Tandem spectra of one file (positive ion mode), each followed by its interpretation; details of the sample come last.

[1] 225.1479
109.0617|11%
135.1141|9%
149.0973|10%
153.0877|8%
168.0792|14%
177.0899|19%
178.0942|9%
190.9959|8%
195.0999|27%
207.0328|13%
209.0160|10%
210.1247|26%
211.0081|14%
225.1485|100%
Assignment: Ion formula probably C13H21O3+. Retention time: 4.0 min.

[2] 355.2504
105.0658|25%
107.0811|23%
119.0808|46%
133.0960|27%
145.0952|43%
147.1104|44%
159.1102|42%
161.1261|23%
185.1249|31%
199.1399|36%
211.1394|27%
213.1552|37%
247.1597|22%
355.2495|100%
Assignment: Low-mass fragments fit 133.0960 C5H13N2O2+, 119.0808 C4H11N2O2+. Retention time: 4.1 min.

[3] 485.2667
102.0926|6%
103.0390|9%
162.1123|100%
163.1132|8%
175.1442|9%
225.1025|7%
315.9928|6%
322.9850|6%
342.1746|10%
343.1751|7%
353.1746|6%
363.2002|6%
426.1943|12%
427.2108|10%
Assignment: Neutral losses: C3H9N to 426.1943. Low-mass fragments fit 103.0390 C4H7O3+. Retention time: 4.5 min.

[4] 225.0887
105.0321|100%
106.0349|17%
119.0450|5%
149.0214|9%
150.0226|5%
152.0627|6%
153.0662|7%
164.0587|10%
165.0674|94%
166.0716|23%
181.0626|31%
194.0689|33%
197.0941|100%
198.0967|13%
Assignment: Composition C15H13O2+; not identified further. This scan alone may not settle the call. Much of the strong signal is not assigned to this ion. Retention time: 5.1 min.

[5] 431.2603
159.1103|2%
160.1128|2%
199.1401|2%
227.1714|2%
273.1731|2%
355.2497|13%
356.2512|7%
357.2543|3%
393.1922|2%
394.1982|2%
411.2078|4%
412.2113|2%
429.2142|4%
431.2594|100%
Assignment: No annotation. Retention time: 4.1 min.

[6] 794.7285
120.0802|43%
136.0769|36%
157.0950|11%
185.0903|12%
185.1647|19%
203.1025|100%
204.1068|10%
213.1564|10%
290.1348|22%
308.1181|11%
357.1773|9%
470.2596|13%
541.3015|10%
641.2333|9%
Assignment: Low-mass fragments fit 120.0802 C8H10N+. Commonly read as 120.0802 (phenylalanine immonium), though other structures fit. Retention time: 4.6 min.

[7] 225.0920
105.0334|80% "C7H5O+"
106.0363|12%
119.0503|4%
133.0276|4%
153.0688|4% "C12H9+ (C3H4O2 lost)"
165.0703|100% "C13H9+ (C2H4O2 lost)"
166.0748|24%
167.0808|4%
181.0643|28% "C13H9O+ (C2H4O lost)"
182.0695|6%
194.0728|24% "C14H10O+•"
197.0969|73% "C14H13O+ (CO lost)"
198.0997|21%
210.0683|4%
Assignment: Composition C15H13O2+; not identified further. This scan alone may not settle the call. Estimated probability 0.91. Retention time: 5.1 min.

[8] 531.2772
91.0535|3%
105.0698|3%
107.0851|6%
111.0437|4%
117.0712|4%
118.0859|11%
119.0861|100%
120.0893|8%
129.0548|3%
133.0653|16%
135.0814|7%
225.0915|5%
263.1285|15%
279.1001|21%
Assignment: Low-mass fragments fit 119.0861 C9H11+, 118.0859 C5H12NO2+, 107.0851 C8H11+. Retention time: 5.1 min.

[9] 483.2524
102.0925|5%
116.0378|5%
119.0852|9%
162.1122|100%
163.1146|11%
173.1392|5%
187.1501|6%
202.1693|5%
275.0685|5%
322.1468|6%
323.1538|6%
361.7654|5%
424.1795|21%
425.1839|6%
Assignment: Neutral losses: C3H9N to 424.1795. Low-mass fragments fit 119.0852 C9H11+. Retention time: 4.1 min.

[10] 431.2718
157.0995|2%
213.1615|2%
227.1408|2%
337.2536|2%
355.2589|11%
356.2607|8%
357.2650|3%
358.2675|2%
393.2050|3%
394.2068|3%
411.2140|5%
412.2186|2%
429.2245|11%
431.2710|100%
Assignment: No confident match or formula. Retention time: 4.1 min.

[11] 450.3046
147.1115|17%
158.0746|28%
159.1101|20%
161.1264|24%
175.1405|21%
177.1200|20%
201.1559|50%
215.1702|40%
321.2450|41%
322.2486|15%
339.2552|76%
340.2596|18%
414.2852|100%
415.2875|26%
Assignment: Neutral losses: 2 H2O to 414.2852. Low-mass fragments fit 147.1115 C6H15N2O2+. Retention time: 4.3 min.

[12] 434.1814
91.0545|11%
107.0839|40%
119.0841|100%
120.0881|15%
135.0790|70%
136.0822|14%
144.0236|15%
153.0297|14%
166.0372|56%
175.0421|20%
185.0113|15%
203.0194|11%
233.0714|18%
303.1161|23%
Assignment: Low-mass fragments fit 91.0545 C7H7+. Retention time: 5.2 min.

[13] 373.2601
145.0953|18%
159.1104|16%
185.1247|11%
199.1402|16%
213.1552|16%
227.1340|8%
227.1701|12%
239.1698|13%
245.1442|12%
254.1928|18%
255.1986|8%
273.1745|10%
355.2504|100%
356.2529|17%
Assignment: Neutral losses: H2O to 355.2504. Retention time: 4.1 min.

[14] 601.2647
134.0949|25% "C9H12N+"
159.0919|15% "C10H11N2+"
189.1258|14% "C13H17O+"
199.1818|15%
299.1400|18%
300.1419|26%
317.1918|14%
334.1509|13% "C17H22N2O5+•"
345.1425|100% "C18H21N2O5+"
345.2020|18%
346.1502|51% "C18H22N2O5+•"
383.2108|14% "C26H27N2O+"
496.3063|14%
593.3633|13%
Assignment: Ion formula probably C33H37N4O7+. This scan alone may not settle the call. Estimated probability 0.66. Retention time: 3.9 min.

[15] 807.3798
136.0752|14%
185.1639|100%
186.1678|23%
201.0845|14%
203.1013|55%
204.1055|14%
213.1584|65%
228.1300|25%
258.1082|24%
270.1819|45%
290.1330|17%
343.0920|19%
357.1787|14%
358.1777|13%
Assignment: No annotation. Retention time: 4.6 min.

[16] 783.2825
129.1057|13%
153.1345|14% "C7H18N2Na+"
277.1299|15%
299.1367|29%
300.1391|21%
309.1184|100%
310.1221|37%
321.1216|42%
355.0934|18%
437.1968|20%
475.1691|20%
526.7025|13%
528.4283|13%
607.2562|36%
Assignment: Likely formula C39H44N4O12 ([M+Na]+, ion C39H44N4NaO12+). This ion alone may not settle the call. Estimated probability 0.73. Retention time: 4.8 min.

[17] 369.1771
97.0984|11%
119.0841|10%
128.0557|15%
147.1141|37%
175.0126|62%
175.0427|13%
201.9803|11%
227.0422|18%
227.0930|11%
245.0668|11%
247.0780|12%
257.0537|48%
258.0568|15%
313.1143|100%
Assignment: Neutral losses: C4H8 to 313.1143. Retention time: 5.9 min.

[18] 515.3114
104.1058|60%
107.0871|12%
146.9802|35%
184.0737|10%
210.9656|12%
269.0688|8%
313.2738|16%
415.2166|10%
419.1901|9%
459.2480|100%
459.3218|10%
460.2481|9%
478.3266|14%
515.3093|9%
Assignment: Neutral losses: C4H8 to 459.2480. Low-mass fragments fit 104.1058 C5H14NO+. Commonly read as 104.1058 (choline), though other structures fit. Retention time: 6.3 min.

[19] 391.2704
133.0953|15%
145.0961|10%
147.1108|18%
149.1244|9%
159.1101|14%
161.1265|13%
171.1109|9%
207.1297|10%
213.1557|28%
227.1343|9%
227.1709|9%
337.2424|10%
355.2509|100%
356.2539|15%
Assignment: Neutral losses: 2 H2O to 355.2509. Low-mass fragments fit 145.0961 C6H13N2O2+. Retention time: 4.2 min.

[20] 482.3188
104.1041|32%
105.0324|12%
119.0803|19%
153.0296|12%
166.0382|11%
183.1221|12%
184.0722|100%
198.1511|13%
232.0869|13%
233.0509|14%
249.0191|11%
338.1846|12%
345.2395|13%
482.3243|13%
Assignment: Low-mass fragments fit 119.0803 C4H11N2O2+. Retention time: 5.8 min.

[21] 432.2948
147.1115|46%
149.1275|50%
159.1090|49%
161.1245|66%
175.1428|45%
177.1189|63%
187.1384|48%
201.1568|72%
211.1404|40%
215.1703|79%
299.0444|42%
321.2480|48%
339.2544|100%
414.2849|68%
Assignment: Neutral losses: H2O to 414.2849. Low-mass fragments fit 149.1275 C6H17N2O2+, 147.1115 C6H15N2O2+. Retention time: 4.3 min.

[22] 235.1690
105.0714|6%
115.0538|6% "C9H7+"
118.9176|6%
123.0432|9% "C7H7O2+"
135.0797|11% "C9H11O+"
163.0763|12%
170.9586|8%
171.8004|6%
179.1062|100% "C11H15O2+ (C4H8 lost)"
180.1099|23%
188.9728|7%
204.0877|6%
219.1355|9% "C14H19O2+ (CH4 lost)"
235.1697|88% "C15H23O2+ precursor"
Assignment: Likely formula C15H22O2 ([M+H]+, ion C15H23O2+). Estimated probability 0.86. Retention time: 6.3 min.

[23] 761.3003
287.1388|2%
299.1384|100% "C17H19N2O3+"
300.1431|19%
301.1442|5%
324.2186|2%
475.1700|27%
476.1723|4%
477.1821|3%
Assignment: Tentatively Bilirubin glucuronide, C=CC1=C(C)C(=Cc2[nH]c(Cc3[nH]c(C=C4NC(=O)C(C)=C4C=C)c(C)c3CCC(=O)O)c(CCC(=O)OC3OC(C(=O)O)C(O)C(O)C3O)c2C)NC1=O or a related isomer (C39H44N4O12, [M+H]+). Likely class: Tetrapyrroles and derivatives. Estimated probability 0.52. Retention time: 4.5 min.
Chance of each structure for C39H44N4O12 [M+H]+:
Bilirubin glucuronide, C=CC1=C(C)C(=Cc2[nH]c(Cc3[nH]c(C=C4NC(=O)C(C)=C4C=C)c(C)c3CCC(=O)O)c(CCC(=O)OC3OC(C(=O)O)C(O)C(O)C3O)c2C)NC1=O, p=23%
mono(glucosyluronic acid)bilirubin, C=CC1=C(C)C(=Cc2[nH]c(Cc3[nH]c(C=C4NC(=O)C(C)=C4C=C)c(C)c3CCC(=O)OC3OC(C(=O)O)C(O)C(O)C3O)c(CCC(=O)O)c2C)NC1=O, p=21%
C=CC1=C(C)C(=Cc2[nH]c(Cc3[nH]c(C=C4NC(=O)C(C)=C4C=C)c(C)c3CCC(=O)O)c(CCC(=O)OC3C(O)C(O)OC(C(=O)O)C3O)c2C)NC1=O, p=3%
C=CC1=C(C)C(=Cc2[nH]c(Cc3[nH]c(C=C4NC(=O)C(C)=C4C=C)c(C)c3CCC(=O)O)c(CCC(=O)OC3C(O)OC(C(=O)O)C(O)C3O)c2C)NC1=O, p=3%
none of these, p=50%

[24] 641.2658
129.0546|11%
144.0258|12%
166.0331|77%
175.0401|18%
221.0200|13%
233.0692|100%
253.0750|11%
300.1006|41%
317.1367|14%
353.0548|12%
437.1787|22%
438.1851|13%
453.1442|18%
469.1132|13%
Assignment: Neutral losses: C8H13NO5 to 438.1851. Retention time: 5.7 min.

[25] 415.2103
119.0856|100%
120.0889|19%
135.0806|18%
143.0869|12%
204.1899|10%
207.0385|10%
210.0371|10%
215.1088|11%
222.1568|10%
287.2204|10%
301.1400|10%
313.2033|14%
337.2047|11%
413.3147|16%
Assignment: Composition C24H31O6+; not identified further. Retention time: 4.5 min.

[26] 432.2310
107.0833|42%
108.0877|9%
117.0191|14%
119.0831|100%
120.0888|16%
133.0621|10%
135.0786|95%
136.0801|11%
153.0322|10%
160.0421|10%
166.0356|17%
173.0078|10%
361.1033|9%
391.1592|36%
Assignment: No confident match or formula. Retention time: 5.9 min.

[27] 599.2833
267.1151|17% "C21H15+"
285.1216|34% "C16H17N2O3+"
286.1254|16%
297.1216|16% "C17H17N2O3+"
299.1393|100% "C17H19N2O3+"
300.1446|33%
301.1521|25% "C17H21N2O3+"
313.1539|64% "C18H21N2O3+"
314.1552|15%
490.2058|14% "C28H30N2O6+•"
508.2243|14%
582.2614|40% "C34H36N3O6+ (NH3 lost)"
583.2621|15%
599.2852|36% "C34H39N4O6+ precursor"
Assignment: Tentatively C=CC1=C(C)C(=Cc2[nH]c(Cc3[nH]c(C=C4NC(=O)C(C)=C4C=C)c(C)c3CCC(=O)O)c(CCC(=O)OC)c2C)NC1=O or a related isomer (C34H38N4O6, [M+H]+). Likely class: Tetrapyrroles and derivatives. Estimated probability 0.51. Retention time: 4.0 min.
Chance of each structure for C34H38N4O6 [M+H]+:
C=CC1=C(C)C(=Cc2[nH]c(Cc3[nH]c(C=C4NC(=O)C(C)=C4C=C)c(C)c3CCC(=O)O)c(CCC(=O)OC)c2C)NC1=O, p=12%
C=CC1=C(C)C(=O)NC1=Cc1[nH]c(Cc2[nH]c(C=C3NC(=O)C(C)=C3C=C)c(C)c2CCC(=O)OC)c(CCC(=O)O)c1C, p=4%
none of these, p=84%

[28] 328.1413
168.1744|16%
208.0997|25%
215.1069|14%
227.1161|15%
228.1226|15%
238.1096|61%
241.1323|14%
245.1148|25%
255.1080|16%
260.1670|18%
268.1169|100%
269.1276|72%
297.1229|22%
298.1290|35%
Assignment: Neutral losses: CH2O to 298.1290. Low-mass fragments fit 168.1744 C11H22N+. Retention time: 4.0 min.

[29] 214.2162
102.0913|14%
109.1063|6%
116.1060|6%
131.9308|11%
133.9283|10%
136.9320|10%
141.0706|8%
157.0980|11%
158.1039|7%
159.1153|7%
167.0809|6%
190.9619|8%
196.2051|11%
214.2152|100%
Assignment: Ion formula probably C13H28NO+. Retention time: 6.2 min.

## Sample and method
Sample origin: Homo sapiens
Mass spectrometer: maXis
Preparation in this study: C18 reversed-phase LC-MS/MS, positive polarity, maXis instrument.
Clinical group: inflammatory bowel disease
Material: stool
Method: C18 LC-MS/MS, positive mode, maXis
Study: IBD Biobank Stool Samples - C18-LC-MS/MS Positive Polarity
Tags: Human, IBD, Stool
MassIVE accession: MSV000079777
